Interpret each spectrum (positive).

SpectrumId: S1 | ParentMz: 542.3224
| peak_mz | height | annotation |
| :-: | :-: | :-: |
| 146.9818 | 999 | C2H5NaO4P+ |
| 337.2741 | 815 | C21H37O3+ |
| 483.2483 | 748 | C23H41NaO7P+ (loss of C3H9N) |
| 542.3213 | 300 | C26H50NNaO7P+ (precursor) |
| 338.2768 | 203 |  |
| 484.2500 | 192 |  |
| 359.2556 | 69 | C21H36NaO3+ (loss of C5H14NO4P) |
| 86.0962 | 59 | C5H12N+ |
| 164.9922 | 54 | C2H7NaO5P+ |
| 485.2535 | 45 |  |
| 339.2778 | 32 |  |
| 109.1002 | 32 |  |
Annotation: Ion C26H50NNaO7P+, likely [M+Na]+ of C26H50NO7P; structure open. Class: Glycerophospholipids. RT 403 s.

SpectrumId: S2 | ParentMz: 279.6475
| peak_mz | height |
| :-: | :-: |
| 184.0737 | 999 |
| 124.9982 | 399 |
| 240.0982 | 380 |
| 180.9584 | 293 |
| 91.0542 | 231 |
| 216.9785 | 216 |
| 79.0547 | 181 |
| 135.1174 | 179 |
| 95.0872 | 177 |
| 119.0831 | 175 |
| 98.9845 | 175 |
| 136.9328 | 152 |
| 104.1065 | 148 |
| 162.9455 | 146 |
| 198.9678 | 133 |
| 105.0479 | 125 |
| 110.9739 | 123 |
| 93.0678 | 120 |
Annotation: Small ions: 79.0547 C6H7+. RT 403 s.

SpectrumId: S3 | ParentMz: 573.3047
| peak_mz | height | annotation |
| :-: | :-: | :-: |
| 313.2740 | 999 | C19H37O3+ |
| 314.2773 | 216 |  |
| 155.0105 | 121 | C3H8O5P+ |
| 239.2375 | 36 |  |
| 335.0718 | 32 |  |
Annotation: Probably LPI 16:0, C25H49O12P, as [M+H]+. RT 404 s.

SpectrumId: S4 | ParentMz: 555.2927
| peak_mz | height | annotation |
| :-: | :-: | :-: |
| 155.0105 | 999 | C3H8O5P+ |
| 313.2744 | 313 | C19H37O3+ |
| 239.2375 | 124 | C16H31O+ |
| 98.9843 | 118 | H4O4P+ |
| 314.2764 | 90 |  |
| 317.0656 | 49 |  |
| 156.0151 | 40 |  |
| 393.2402 | 31 |  |
Annotation: Probably LPI 16:0, C25H49O12P, as [M+H-H2O]+. RT 405 s.

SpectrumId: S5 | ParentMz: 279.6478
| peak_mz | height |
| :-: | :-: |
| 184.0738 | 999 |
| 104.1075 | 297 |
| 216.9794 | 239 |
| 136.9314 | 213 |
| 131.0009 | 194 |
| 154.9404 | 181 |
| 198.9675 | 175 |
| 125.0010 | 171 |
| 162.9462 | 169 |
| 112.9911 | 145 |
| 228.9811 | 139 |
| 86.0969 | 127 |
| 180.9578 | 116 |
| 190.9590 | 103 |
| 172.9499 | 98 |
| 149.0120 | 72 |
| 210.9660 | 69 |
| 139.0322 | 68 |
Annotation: Unknown. RT 410 s.

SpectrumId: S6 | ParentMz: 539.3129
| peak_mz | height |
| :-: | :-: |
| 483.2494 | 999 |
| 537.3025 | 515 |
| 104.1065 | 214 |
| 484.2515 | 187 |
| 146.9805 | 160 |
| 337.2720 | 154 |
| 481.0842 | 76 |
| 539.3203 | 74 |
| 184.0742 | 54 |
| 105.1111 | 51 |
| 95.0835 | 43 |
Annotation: Precursor loses C4H8 to 483.2494. Small ions: 104.1065 C5H14NO+. RT 411 s.

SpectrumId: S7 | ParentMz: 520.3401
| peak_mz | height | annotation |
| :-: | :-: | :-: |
| 184.0738 | 999 | C5H15NO4P+ |
| 520.3398 | 224 | C26H51NO7P+ (precursor) |
| 104.1069 | 190 | C5H14NO+ |
| 146.9818 | 114 |  |
| 313.2749 | 111 | C19H37O3+ |
| 459.2483 | 85 |  |
| 124.9997 | 79 | C2H6O4P+ |
| 185.0776 | 69 |  |
| 502.3242 | 47 |  |
| 86.0971 | 46 | C5H12N+ |
| 337.2755 | 31 |  |
Annotation: A weak lead: LPC 18:2, C26H50NO7P, [M+H]+. RT 414 s.

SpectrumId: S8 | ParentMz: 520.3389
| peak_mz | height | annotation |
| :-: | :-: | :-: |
| 184.0735 | 999 | C5H15NO4P+ |
| 104.1074 | 226 | C5H14NO+ |
| 520.3413 | 212 | C26H51NO7P+ (precursor) |
| 185.0772 | 68 |  |
| 124.9988 | 53 | C2H6O4P+ |
| 146.9806 | 48 |  |
| 313.2743 | 45 | C19H37O3+ |
Annotation: Ion C26H51NO7P+, likely [M+H]+ of C26H50NO7P; structure open. Class: Glycerophospholipids. RT 416 s.

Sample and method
Source given for the study: food metagenome
MS platform: maXis
Preparation in this study: Standard ethanol extraction; C18 reversed-phase UHPLC; Bruker maXis Impact QTOF, positive polarity LC-MS/MS.
Method: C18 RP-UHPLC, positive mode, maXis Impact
Extract: ethanol
Data set: GFOP - Food - Plate20 fruit/veg
